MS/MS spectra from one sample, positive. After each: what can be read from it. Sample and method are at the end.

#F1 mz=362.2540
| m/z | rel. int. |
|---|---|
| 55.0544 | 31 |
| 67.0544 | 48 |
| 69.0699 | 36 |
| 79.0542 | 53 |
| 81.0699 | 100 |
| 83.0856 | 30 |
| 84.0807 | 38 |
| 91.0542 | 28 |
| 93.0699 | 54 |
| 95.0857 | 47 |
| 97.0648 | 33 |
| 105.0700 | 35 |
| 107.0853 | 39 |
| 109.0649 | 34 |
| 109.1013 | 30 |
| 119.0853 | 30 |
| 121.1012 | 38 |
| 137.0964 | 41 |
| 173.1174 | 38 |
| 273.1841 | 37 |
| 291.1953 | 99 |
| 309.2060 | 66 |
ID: Composition C18H36NO6+; not identified further. This scan alone may not settle the call. It comes off at 4.7 min.
Assigned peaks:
55.0544: C4H7+
67.0544: C5H7+
69.0699: C5H9+
79.0542: C6H7+
81.0699: C6H9+
83.0856: C6H11+
91.0542: C7H7+
93.0699: C7H9+
95.0857: C7H11+
97.0648: C6H9O+
105.0700: C8H9+
107.0853: C8H11+
109.0649: C7H9O+
109.1013: C8H13+
119.0853: C9H11+
121.1012: C9H13+
137.0964: C9H13O+
173.1174: C9H17O3+
273.1841: C18H25O2+
291.1953: C18H27O3+
309.2060: C18H29O4+

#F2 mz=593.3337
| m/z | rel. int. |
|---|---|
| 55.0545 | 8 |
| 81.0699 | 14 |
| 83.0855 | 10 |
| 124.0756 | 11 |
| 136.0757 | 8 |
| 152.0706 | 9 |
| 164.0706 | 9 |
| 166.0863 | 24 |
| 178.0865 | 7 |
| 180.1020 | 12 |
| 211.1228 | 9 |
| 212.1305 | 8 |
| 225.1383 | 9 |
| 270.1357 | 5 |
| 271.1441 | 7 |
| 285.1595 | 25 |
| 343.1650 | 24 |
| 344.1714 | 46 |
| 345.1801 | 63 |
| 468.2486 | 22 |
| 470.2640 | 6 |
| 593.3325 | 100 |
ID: Best ion formula, uncertain: C33H45N4O6+. This scan alone may not settle the call. It comes off at 4.7 min.
Structure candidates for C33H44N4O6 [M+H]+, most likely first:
CCC1=C(C)C(CC2=NC(=Cc3[nH]c(CC4NC(=O)C(C)C4CC)c(C)c3CCC(=O)O)C(CCC(=O)O)=C2C)NC1=O (in silico) 0.10
not listed 0.90
Assigned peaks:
55.0545: C4H7+
81.0699: C6H9+
83.0855: C6H11+
124.0756: C7H10NO+
136.0757: C8H10NO+
152.0706: C8H10NO2+
164.0706: C9H10NO2+
166.0863: C9H12NO2+
178.0865: C10H12NO2+
180.1020: C10H14NO2+
211.1228: C14H15N2+
225.1383: C15H17N2+
271.1441: C16H19N2O2+
285.1595: C17H21N2O2+
593.3325: C33H45N4O6+ (precursor)

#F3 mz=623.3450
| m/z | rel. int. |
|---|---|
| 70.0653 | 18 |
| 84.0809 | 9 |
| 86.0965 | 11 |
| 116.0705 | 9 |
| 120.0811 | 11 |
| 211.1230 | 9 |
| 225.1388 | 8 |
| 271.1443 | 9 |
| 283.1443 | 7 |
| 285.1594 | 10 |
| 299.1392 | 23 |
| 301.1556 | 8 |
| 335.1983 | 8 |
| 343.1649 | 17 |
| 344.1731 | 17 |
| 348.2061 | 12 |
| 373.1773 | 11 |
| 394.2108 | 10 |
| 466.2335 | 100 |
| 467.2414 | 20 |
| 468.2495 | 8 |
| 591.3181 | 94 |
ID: Best ion formula, uncertain: C34H47N4O7+. It comes off at 4.7 min.
Assigned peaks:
70.0653: C4H8N+
84.0809: C5H10N+
86.0965: C5H12N+
116.0705: C5H10NO2+
120.0811: C8H10N+
211.1230: C14H15N2+
225.1388: C15H17N2+
271.1443: C16H19N2O2+
283.1443: C17H19N2O2+
285.1594: C17H21N2O2+
299.1392: C17H19N2O3+
348.2061: C22H26N3O+
394.2108: C23H28N3O3+
467.2414: C28H35O6+
591.3181: C33H43N4O6+

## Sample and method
Organism: Mus musculus
Instrument: Q Exactive
Sample metadata: method: Q Exactive; strain: C57BL/6J; material: feces
Dataset: Hyperglycemic Gut Antibiotic Resilience
Repository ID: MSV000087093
